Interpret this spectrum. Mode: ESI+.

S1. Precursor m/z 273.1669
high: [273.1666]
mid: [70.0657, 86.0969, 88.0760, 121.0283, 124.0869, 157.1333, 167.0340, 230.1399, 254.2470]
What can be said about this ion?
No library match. Formula: undetermined. Fragments with one fitting formula: 157.1333 C8H17N2O+, 124.0869 C6H10N3+. It comes off at 236 s.

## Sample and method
Organism or sample type: Mus musculus
MS platform: Q Exactive
Run type: standard
Method: C8 column, positive mode, Q Exactive
Data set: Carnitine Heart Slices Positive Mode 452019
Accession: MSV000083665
